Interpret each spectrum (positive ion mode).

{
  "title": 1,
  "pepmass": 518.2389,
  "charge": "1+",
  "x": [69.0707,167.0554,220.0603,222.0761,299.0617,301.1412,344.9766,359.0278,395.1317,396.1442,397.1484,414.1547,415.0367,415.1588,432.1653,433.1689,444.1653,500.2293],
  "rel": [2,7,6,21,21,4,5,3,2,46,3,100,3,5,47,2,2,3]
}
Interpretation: Ion C27H36NO9+, likely [M+H]+ of C27H35NO9; structure open. Confidence 0.79. Eluted at 27.6 min.
Fragment ions: 167.0554 C5H11O6+; 220.0603 C11H10NO4+; 222.0761 C11H12NO4+; 414.1547 C22H24NO7+; 432.1653 C22H26NO8+

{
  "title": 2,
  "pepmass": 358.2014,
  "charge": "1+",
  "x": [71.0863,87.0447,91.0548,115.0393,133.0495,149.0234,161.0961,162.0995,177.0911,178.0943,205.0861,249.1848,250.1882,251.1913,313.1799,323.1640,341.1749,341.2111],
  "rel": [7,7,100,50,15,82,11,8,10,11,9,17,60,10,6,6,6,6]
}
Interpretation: Ion C21H28NO4+, likely [M+NH4]+ of C21H24O4; structure open. Confidence 0.84. Eluted at 27.7 min.
Fragment ions: 71.0863 C5H11+; 87.0447 C4H7O2+; 91.0548 C7H7+; 115.0393 C5H7O3+; 133.0495 C5H9O4+; 149.0234 C8H5O3+; 161.0961 C11H13O+; 177.0911 C11H13O2+; 205.0861 C12H13O3+; 249.1848 C16H25O2+; 313.1799 C20H25O3+; 323.1640 C21H23O3+; 341.1749 C21H25O4+

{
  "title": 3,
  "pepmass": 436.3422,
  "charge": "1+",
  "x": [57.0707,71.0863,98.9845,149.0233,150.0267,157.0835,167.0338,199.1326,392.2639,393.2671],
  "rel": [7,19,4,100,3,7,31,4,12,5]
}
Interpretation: Ion C26H46NO4+, likely [M+NH4]+ of C26H42O4; structure open. Likely class: Benzene and substituted derivatives. Confidence 0.91. Eluted at 27.7 min.
Fragment ions: 57.0707 C4H9+; 71.0863 C5H11+; 149.0233 C8H5O3+; 167.0338 C8H7O4+
Chance of each structure for C26H42O4 [M+NH4]+: Dinonyl phthalate, CCCCCCCCCOC(=O)c1ccccc1C(=O)OCCCCCCCCC (0.11); Octyl decyl phthalate, CCCCCCCCCCOC(=O)c1ccccc1C(=O)OCCCCCCCC (0.05); 1-O-heptyl 2-O-undecyl benzene-1,2-dicarboxylate, CCCCCCCCCCCOC(=O)c1ccccc1C(=O)OCCCCCCC (0.04); bis(2-ethylheptyl) benzene-1,2-dicarboxylate, CCCCCC(CC)COC(=O)c1ccccc1C(=O)OCC(CC)CCCCC (0.03); something else (0.77)

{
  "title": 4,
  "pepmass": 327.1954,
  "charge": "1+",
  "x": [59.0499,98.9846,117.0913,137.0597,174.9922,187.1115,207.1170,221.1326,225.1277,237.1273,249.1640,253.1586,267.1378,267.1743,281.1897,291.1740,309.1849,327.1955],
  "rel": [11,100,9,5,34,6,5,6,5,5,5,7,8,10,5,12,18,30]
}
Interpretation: Tentative composition C21H27O3+. Much of the strong signal is not assigned to this ion. Eluted at 27.8 min.

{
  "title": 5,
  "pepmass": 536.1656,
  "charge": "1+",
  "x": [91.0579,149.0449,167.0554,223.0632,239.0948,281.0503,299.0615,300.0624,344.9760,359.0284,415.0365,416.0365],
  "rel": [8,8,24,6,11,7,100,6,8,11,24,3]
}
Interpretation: Reads as siloxane background ion. Confidence 0.95. Eluted at 27.8 min.

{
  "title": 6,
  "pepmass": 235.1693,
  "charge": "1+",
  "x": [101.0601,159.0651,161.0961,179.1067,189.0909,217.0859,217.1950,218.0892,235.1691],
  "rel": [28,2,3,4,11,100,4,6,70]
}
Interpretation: Tentative composition C15H23O2+. Eluted at 27.8 min.

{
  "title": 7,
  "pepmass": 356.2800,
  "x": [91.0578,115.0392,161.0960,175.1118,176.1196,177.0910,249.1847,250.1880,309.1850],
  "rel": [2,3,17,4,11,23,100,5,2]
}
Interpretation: Ion C20H38NO4+, likely [M+NH4]+ of C20H34O4; structure open. Much of the strong signal is not assigned to this ion. Eluted at 27.9 min.

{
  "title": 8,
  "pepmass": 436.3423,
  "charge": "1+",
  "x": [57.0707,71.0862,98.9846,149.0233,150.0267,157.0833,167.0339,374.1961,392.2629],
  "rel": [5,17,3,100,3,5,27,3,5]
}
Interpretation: Ion C26H46NO4+, likely [M+NH4]+ of C26H42O4; structure open. Confidence 0.92. Eluted at 28.0 min.
Fragment ions: 57.0707 C4H9+; 71.0862 C5H11+; 149.0233 C8H5O3+; 167.0339 C8H7O4+
Chance of each structure for C26H42O4 [M+NH4]+: Dinonyl phthalate, CCCCCCCCCOC(=O)c1ccccc1C(=O)OCCCCCCCCC (0.11); Octyl decyl phthalate, CCCCCCCCCCOC(=O)c1ccccc1C(=O)OCCCCCCCC (0.05); 1-O-heptyl 2-O-undecyl benzene-1,2-dicarboxylate, CCCCCCCCCCCOC(=O)c1ccccc1C(=O)OCCCCCCC (0.04); bis(2-ethylheptyl) benzene-1,2-dicarboxylate, CCCCCC(CC)COC(=O)c1ccccc1C(=O)OCC(CC)CCCCC (0.03); something else (0.77)

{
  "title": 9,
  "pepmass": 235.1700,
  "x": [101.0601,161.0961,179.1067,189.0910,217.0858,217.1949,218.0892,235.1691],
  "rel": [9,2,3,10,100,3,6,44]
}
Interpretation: Tentative composition C15H23O2+. Much of the strong signal is not assigned to this ion. Eluted at 28.1 min.

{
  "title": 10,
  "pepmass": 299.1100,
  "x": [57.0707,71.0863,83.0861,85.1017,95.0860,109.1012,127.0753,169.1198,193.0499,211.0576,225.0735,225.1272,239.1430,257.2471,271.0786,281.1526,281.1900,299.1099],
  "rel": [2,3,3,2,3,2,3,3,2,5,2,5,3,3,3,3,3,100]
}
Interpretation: Tentative composition C12H20NaO7+. Confidence 0.69. Eluted at 28.2 min.
Fragment ions: 57.0707 C4H9+; 71.0863 C5H11+; 83.0861 C6H11+; 85.1017 C6H13+; 95.0860 C7H11+; 109.1012 C8H13+; 127.0753 C7H11O2+; 169.1198 C8H18NaO2+; 193.0499 C10H9O4+; 211.0576 C8H12NaO5+; 225.0735 C9H14NaO5+; 271.0786 C10H16NaO7+; 299.1099 C12H20NaO7+ precursor
Chance of each structure for C12H20O7 [M+Na]+: Triethyl citrate, CCOC(=O)CC(O)(CC(=O)OCC)C(=O)OCC (0.10); something else (0.90)

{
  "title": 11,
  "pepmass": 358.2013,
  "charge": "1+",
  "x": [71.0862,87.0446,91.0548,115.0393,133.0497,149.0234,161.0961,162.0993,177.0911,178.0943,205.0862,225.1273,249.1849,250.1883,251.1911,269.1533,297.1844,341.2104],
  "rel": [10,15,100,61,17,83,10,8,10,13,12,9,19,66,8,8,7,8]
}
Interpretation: Ion C21H28NO4+, likely [M+NH4]+ of C21H24O4; structure open. Confidence 0.83. Eluted at 28.2 min.
Fragment ions: 71.0862 C5H11+; 87.0446 C4H7O2+; 91.0548 C7H7+; 115.0393 C5H7O3+; 133.0497 C5H9O4+; 149.0234 C8H5O3+; 161.0961 C11H13O+; 177.0911 C11H13O2+; 205.0862 C12H13O3+; 225.1273 C16H17O+; 249.1849 C16H25O2+

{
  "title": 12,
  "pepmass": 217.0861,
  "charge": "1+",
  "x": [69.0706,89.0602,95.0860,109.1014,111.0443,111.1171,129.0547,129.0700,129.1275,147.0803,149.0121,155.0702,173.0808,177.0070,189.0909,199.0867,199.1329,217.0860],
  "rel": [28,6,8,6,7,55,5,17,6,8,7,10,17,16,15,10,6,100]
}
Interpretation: Tentative composition C13H13O3+. The call may need more than this one scan. Eluted at 28.2 min.

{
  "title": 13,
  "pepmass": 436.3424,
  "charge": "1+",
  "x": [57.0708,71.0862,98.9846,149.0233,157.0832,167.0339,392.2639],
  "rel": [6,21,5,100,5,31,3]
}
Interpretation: Ion C26H46NO4+, likely [M+NH4]+ of C26H42O4; structure open. Likely class: Benzene and substituted derivatives. Confidence 0.92. Eluted at 28.3 min.
Fragment ions: 57.0708 C4H9+; 71.0862 C5H11+; 149.0233 C8H5O3+; 167.0339 C8H7O4+
Chance of each structure for C26H42O4 [M+NH4]+: Dinonyl phthalate, CCCCCCCCCOC(=O)c1ccccc1C(=O)OCCCCCCCCC (0.11); Octyl decyl phthalate, CCCCCCCCCCOC(=O)c1ccccc1C(=O)OCCCCCCCC (0.05); 1-O-heptyl 2-O-undecyl benzene-1,2-dicarboxylate, CCCCCCCCCCCOC(=O)c1ccccc1C(=O)OCCCCCCC (0.04); bis(2-ethylheptyl) benzene-1,2-dicarboxylate, CCCCCC(CC)COC(=O)c1ccccc1C(=O)OCC(CC)CCCCC (0.03); something else (0.77)

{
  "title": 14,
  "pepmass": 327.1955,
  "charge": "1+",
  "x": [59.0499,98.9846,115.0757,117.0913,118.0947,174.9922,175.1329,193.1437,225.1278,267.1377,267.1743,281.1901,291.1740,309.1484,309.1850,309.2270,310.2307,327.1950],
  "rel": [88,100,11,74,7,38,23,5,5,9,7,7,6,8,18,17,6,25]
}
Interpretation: Ion formula C21H27O3+; adduct and structure open. Confidence 1.00. Eluted at 28.3 min.
Fragment ions: 59.0499 C3H7O+; 115.0757 C6H11O2+; 117.0913 C6H13O2+; 175.1329 C9H19O3+; 225.1278 C16H17O+; 267.1743 C19H23O+; 281.1901 C20H25O+; 309.1850 C21H25O2+; 327.1950 C21H27O3+ precursor

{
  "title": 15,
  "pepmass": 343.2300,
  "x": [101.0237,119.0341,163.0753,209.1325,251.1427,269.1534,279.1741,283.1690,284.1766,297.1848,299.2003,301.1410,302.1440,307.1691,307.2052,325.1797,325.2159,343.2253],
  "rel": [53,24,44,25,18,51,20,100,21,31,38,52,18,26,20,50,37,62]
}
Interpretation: Fragments with one fitting formula: 119.0341 C4H7O4+, 101.0237 C4H5O3+. Formula: undetermined. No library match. Eluted at 28.3 min.

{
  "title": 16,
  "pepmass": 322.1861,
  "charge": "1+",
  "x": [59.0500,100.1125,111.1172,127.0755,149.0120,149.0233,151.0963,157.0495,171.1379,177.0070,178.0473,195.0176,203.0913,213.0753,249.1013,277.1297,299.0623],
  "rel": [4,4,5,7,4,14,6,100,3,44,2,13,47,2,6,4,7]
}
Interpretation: Ion C14H28NO7+, likely [M+NH4]+ of C14H24O7; structure open. Confidence 0.85. Eluted at 28.3 min.
Fragment ions: 111.1172 C8H15+; 127.0755 C7H11O2+; 149.0233 C8H5O3+; 151.0963 C6H15O4+; 157.0495 C7H9O4+; 203.0913 C9H15O5+
Chance of each structure for C14H24O7 [M+NH4]+: CCCCOC(=O)CC(O)(CC(=O)OCC)C(=O)OCC (0.08); triethyl 2-ethoxypropane-1,2,3-tricarboxylate, CCOC(=O)CC(CC(=O)OCC)(OCC)C(=O)OCC (0.07); diethyl 2-(diethoxymethyl)-3-formylbutanedioate, CCOC(=O)C(C=O)C(C(=O)OCC)C(OCC)OCC (0.05); something else (0.80)

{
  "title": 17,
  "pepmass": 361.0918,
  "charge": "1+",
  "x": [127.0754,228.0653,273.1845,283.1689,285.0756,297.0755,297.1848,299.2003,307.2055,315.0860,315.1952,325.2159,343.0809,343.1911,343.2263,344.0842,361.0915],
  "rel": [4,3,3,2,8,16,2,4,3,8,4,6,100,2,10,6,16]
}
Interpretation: Ion C18H17O8+, likely [M+H]+ of C18H16O8; structure open. Eluted at 28.4 min.

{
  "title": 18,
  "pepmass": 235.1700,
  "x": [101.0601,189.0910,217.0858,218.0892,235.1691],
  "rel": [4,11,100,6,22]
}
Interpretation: Tentative composition C15H23O2+. Much of the strong signal is not assigned to this ion. Eluted at 28.4 min.

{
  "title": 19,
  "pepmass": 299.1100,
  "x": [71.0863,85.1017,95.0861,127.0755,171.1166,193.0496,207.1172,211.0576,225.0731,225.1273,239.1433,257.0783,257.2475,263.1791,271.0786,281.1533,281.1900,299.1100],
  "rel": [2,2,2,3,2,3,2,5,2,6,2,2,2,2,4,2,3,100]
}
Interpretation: Ion formula C12H20NaO7+; adduct and structure open. This scan alone may not settle the call. Confidence 0.93. Eluted at 28.5 min.
Fragment ions: 71.0863 C5H11+; 85.1017 C6H13+; 95.0861 C7H11+; 127.0755 C7H11O2+; 193.0496 C10H9O4+; 211.0576 C8H12NaO5+; 225.0731 C9H14NaO5+; 271.0786 C10H16NaO7+; 299.1100 C12H20NaO7+ precursor

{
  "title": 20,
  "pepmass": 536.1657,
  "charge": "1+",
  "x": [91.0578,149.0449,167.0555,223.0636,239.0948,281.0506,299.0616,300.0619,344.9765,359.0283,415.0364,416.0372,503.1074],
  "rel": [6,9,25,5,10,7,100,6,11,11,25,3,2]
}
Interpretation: Reads as siloxane background ion. Confidence 0.95. Eluted at 28.5 min.

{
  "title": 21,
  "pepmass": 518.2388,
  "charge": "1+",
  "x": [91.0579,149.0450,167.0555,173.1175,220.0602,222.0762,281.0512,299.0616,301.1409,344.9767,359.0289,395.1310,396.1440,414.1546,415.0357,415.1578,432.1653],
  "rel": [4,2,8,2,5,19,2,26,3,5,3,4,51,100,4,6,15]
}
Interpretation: Ion C27H36NO9+, likely [M+H]+ of C27H35NO9; structure open. Confidence 0.79. Eluted at 28.5 min.
Fragment ions: 167.0555 C5H11O6+; 220.0602 C11H10NO4+; 222.0762 C11H12NO4+; 396.1440 C19H24O9+•; 414.1546 C22H24NO7+; 432.1653 C22H26NO8+

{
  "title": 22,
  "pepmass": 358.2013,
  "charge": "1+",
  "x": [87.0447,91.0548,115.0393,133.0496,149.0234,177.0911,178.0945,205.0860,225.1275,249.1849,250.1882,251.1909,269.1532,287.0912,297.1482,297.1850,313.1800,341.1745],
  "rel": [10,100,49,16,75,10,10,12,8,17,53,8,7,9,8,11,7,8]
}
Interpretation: Ion C21H28NO4+, likely [M+NH4]+ of C21H24O4; structure open. Confidence 0.82. Eluted at 28.5 min.
Fragment ions: 87.0447 C4H7O2+; 91.0548 C7H7+; 115.0393 C5H7O3+; 133.0496 C5H9O4+; 149.0234 C8H5O3+; 177.0911 C11H13O2+; 205.0860 C12H13O3+; 225.1275 C16H17O+; 249.1849 C16H25O2+; 297.1482 C19H21O3+; 297.1850 C20H25O2+; 313.1800 C20H25O3+; 341.1745 C21H25O4+

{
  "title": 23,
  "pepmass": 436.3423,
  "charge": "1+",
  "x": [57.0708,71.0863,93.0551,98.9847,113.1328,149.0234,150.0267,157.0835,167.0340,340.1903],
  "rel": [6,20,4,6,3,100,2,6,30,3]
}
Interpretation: Ion C26H46NO4+, likely [M+NH4]+ of C26H42O4; structure open. Confidence 0.92. Eluted at 28.5 min.
Fragment ions: 57.0708 C4H9+; 71.0863 C5H11+; 93.0551 C3H9O3+; 149.0234 C8H5O3+; 167.0340 C8H7O4+
Chance of each structure for C26H42O4 [M+NH4]+: Dinonyl phthalate, CCCCCCCCCOC(=O)c1ccccc1C(=O)OCCCCCCCCC (0.11); Octyl decyl phthalate, CCCCCCCCCCOC(=O)c1ccccc1C(=O)OCCCCCCCC (0.05); 1-O-heptyl 2-O-undecyl benzene-1,2-dicarboxylate, CCCCCCCCCCCOC(=O)c1ccccc1C(=O)OCCCCCCC (0.04); bis(2-ethylheptyl) benzene-1,2-dicarboxylate, CCCCCC(CC)COC(=O)c1ccccc1C(=O)OCC(CC)CCCCC (0.03); something else (0.77)

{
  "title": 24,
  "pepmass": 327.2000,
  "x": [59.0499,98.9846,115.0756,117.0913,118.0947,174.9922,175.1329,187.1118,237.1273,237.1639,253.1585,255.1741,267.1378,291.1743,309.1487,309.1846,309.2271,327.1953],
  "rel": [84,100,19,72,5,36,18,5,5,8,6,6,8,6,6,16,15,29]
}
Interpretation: Fragments with one fitting formula: 117.0913 C6H13O2+, 115.0756 C6H11O2+. Formula: undetermined. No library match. Eluted at 28.6 min.

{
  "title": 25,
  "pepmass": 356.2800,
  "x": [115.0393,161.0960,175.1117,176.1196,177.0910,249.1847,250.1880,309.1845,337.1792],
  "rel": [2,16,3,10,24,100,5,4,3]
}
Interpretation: Ion C20H38NO4+, likely [M+NH4]+ of C20H34O4; structure open. Much of the strong signal is not assigned to this ion. Eluted at 28.6 min.

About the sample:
Species: Aspergillus nidulans
Instrument: Q Exactive
Preparation in this study: Organic solvent extracts of fungal cultures analysed by LC-MS/MS on a Q Exactive.
Genotype: wild type
Strain: FGSC A4
Extract: organic solvent extract
Dataset: Effect of HDAC inhibition on metabolome of Aspergillus nidulans and discovery of many aspercryptins
